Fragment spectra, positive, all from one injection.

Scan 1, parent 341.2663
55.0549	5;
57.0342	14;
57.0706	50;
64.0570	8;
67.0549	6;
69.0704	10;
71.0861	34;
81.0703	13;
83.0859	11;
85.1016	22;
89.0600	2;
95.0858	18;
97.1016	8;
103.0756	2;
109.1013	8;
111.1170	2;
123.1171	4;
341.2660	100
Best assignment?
By mass alone: 95.0858 C7H11+, 85.1016 C6H13+, 71.0861 C5H11+. Retention 6.8 min.

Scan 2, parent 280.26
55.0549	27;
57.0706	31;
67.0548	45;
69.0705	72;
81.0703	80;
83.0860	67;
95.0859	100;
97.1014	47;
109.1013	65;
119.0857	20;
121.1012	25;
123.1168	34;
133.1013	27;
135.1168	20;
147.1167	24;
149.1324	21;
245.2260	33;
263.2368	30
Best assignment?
By mass alone: 69.0705 C5H9+, 67.0548 C5H7+. Retention 6.8 min.

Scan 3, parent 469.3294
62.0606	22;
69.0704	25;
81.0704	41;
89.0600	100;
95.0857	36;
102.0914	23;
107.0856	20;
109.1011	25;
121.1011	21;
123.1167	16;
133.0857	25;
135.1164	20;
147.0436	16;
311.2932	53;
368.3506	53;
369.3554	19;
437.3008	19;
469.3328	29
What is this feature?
By mass alone: 95.0857 C7H11+, 89.0600 C4H9O2+, 81.0704 C6H9+. Possible markers: 89.0600 (polyethylene glycol unit). Retention 6.7 min.

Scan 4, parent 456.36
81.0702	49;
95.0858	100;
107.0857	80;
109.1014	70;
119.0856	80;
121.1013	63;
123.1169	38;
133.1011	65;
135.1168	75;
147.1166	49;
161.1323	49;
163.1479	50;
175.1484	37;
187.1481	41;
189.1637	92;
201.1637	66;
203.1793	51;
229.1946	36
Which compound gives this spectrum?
By mass alone: 119.0856 C9H11+, 107.0857 C8H11+, 95.0858 C7H11+. Retention 6.8 min.

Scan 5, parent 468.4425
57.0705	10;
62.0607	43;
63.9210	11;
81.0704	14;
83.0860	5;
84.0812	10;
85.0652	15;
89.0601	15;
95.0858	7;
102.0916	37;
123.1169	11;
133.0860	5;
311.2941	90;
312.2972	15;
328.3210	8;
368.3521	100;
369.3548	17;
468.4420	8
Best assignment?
By mass alone: 102.0916 C5H12NO+, 89.0601 C4H9O2+, 85.0652 C5H9O+. Possible markers: 89.0601 (polyethylene glycol unit). Retention 6.7 min.

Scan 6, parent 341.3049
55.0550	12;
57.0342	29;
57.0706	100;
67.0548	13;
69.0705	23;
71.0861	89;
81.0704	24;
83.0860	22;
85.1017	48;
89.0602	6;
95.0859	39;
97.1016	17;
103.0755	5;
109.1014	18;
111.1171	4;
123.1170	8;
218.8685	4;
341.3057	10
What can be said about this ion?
By mass alone: 95.0859 C7H11+, 85.1017 C6H13+, 71.0861 C5H11+. Retention 6.8 min.

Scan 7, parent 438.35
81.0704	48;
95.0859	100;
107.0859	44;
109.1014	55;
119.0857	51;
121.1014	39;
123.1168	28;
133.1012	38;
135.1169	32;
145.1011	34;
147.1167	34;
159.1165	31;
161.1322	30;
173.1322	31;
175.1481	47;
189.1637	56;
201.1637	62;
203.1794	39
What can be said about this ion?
By mass alone: 119.0857 C9H11+, 109.1014 C8H13+, 95.0859 C7H11+. Retention 6.7 min.

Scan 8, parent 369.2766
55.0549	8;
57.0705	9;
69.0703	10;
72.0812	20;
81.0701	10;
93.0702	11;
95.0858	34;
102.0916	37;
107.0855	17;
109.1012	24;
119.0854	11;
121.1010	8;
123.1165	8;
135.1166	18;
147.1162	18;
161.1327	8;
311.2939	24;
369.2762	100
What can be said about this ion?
By mass alone: 109.1012 C8H13+, 102.0916 C5H12NO+, 95.0858 C7H11+. Retention 6.7 min.

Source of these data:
Organism: Euphorbiaceae
Instrument: Q-Exactive Plus
Preparation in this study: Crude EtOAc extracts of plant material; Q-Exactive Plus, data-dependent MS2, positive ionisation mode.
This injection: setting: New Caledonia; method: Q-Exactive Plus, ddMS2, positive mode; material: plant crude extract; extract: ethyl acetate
Dataset: New Caledonian Euphorbiaceae part1
Tags: euphorbiaceae, new-caledonia
MassIVE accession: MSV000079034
